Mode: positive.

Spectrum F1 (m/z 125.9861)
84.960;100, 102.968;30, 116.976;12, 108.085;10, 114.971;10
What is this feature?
Reads as inorganic or metal-containing ion. A better scan would help confirm this. Confidence 0.51. Elutes at 14.7 min.

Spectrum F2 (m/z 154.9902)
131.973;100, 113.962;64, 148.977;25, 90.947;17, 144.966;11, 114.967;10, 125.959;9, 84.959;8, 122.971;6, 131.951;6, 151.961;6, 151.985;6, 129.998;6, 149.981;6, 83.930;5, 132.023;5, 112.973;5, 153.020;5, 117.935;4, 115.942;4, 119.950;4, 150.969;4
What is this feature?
Reads as inorganic or metal-containing ion. A better scan would help confirm this. Confidence 0.75. Elutes at 14.0 min.

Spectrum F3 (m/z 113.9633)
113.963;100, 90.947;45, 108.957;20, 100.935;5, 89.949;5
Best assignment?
Reads as inorganic or metal-containing ion. Confidence 0.80. Elutes at 14.3 min.

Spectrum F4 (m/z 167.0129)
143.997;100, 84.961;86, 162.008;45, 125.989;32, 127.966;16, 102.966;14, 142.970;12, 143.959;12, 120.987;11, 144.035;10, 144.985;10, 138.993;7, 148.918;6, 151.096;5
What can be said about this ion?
Reads as inorganic or metal-containing ion. Confidence 0.80. Elutes at 14.2 min.

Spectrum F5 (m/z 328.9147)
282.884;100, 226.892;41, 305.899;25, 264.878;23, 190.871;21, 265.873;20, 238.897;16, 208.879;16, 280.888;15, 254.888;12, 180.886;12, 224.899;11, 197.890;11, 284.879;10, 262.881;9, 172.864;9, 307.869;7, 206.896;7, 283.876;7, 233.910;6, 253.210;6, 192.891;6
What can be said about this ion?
Reads as inorganic or metal-containing ion. Confidence 0.80. Elutes at 14.0 min.

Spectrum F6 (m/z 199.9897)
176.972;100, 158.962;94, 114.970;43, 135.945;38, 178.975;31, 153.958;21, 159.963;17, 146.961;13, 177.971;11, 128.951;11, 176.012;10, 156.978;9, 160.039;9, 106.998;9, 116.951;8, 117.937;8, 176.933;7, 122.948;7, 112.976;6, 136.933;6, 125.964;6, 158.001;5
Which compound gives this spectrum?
Reads as inorganic or metal-containing ion. Confidence 0.80. Elutes at 14.9 min.

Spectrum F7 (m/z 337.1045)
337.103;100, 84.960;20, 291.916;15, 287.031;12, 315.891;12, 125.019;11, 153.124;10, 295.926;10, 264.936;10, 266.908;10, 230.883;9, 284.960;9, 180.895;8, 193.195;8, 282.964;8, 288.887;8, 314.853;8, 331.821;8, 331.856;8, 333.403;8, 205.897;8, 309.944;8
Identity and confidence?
Best ion formula, uncertain: C18H18NaO5+. A better scan would help confirm this. Elutes at 14.3 min.

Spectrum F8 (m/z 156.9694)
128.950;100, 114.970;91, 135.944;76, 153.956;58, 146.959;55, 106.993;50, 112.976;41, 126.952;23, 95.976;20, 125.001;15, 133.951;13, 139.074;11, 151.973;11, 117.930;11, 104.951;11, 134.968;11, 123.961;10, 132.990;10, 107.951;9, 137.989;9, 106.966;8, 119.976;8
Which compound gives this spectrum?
Reads as inorganic or metal-containing ion. Confidence 0.80. Elutes at 14.1 min.

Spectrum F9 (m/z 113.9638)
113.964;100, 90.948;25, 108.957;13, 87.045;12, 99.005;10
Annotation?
Likely iron adduct ion: FeC2H4NO+. A better scan would help confirm this. Confidence 0.93. Elutes at 14.9 min.

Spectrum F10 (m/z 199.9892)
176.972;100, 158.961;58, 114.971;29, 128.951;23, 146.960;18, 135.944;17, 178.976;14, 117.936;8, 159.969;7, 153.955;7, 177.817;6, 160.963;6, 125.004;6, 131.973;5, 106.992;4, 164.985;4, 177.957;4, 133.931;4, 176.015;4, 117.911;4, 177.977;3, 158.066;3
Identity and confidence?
Reads as inorganic or metal-containing ion. Confidence 0.80. Elutes at 14.4 min.

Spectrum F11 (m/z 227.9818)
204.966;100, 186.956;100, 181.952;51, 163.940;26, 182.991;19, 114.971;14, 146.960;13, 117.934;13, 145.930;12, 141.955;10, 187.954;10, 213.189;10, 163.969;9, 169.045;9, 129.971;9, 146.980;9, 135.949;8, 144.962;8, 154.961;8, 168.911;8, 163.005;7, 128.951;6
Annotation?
Reads as inorganic or metal-containing ion. A better scan would help confirm this. Confidence 0.78. Elutes at 14.6 min.

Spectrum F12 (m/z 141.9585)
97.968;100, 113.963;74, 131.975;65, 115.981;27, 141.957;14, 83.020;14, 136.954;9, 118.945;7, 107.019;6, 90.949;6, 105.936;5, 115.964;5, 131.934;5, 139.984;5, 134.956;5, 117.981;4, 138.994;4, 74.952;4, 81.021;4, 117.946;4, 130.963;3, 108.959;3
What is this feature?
Reads as inorganic or metal-containing ion. Confidence 0.80. Elutes at 14.4 min.

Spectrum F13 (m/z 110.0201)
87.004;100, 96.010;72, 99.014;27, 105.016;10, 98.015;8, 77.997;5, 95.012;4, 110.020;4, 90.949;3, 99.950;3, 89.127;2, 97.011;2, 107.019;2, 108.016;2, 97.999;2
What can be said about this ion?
Likely magnesium adduct ion: MgC2H7O2Na+. A better scan would help confirm this. Confidence 0.80. Elutes at 14.2 min.

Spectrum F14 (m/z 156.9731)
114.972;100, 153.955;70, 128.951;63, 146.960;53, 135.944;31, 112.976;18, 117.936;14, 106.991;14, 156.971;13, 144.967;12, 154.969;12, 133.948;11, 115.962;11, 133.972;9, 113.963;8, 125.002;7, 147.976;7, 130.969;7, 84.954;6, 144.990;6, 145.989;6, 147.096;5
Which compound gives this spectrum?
Reads as inorganic or metal-containing ion. Confidence 0.80. Elutes at 13.9 min.

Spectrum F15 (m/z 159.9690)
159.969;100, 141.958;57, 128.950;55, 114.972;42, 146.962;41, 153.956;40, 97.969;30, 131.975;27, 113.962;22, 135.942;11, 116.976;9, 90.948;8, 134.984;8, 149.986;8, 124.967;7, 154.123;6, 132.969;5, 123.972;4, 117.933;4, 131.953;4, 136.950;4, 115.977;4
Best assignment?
Reads as inorganic or metal-containing ion. Confidence 0.80. Elutes at 14.3 min.

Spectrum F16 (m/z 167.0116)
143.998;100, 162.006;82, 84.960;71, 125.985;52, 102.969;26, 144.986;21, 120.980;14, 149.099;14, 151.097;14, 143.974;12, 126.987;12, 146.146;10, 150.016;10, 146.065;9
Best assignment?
Likely calcium adduct ion: CaC5H7N2O2+. A better scan would help confirm this. Confidence 0.66. Elutes at 14.5 min.

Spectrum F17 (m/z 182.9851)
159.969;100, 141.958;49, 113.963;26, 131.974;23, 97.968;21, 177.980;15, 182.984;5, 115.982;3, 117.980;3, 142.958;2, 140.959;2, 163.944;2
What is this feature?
Reads as inorganic or metal-containing ion. Confidence 0.80. Elutes at 14.7 min.

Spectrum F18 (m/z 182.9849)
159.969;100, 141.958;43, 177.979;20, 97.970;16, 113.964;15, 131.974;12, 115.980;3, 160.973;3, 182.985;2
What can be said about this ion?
Reads as inorganic or metal-containing ion. Confidence 0.80. Elutes at 14.4 min.

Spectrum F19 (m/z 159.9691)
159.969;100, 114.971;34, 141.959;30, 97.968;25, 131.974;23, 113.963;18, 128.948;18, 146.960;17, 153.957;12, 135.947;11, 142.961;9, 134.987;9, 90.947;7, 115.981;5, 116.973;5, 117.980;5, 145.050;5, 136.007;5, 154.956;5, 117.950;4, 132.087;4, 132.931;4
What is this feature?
Reads as inorganic or metal-containing ion. Confidence 0.80. Elutes at 14.8 min.

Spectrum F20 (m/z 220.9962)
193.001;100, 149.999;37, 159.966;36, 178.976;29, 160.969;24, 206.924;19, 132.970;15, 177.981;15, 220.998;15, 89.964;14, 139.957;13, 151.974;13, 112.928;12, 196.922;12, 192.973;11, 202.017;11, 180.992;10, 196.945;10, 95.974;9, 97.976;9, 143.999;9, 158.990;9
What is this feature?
Best ion formula, uncertain: C5H6FN4OS2+. A better scan would help confirm this. Elutes at 14.0 min.

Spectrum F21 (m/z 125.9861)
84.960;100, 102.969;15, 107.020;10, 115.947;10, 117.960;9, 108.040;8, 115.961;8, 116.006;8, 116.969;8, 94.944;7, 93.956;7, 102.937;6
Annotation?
Reads as inorganic or metal-containing ion. A better scan would help confirm this. Confidence 0.58. Elutes at 14.0 min.

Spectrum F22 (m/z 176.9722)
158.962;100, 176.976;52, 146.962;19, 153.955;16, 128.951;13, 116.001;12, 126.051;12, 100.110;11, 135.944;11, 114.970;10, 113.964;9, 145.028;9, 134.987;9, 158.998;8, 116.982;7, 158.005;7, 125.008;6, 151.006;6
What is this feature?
Losses from the precursor: H2O to 158.962, CH2O to 146.962. Formula: undetermined. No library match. Elutes at 14.3 min.

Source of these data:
Organism or sample type: Mus musculus
Acquired on: Bruker impact HD (Q-TOF)
Time: embryonic day 17.5
Material: urine
Data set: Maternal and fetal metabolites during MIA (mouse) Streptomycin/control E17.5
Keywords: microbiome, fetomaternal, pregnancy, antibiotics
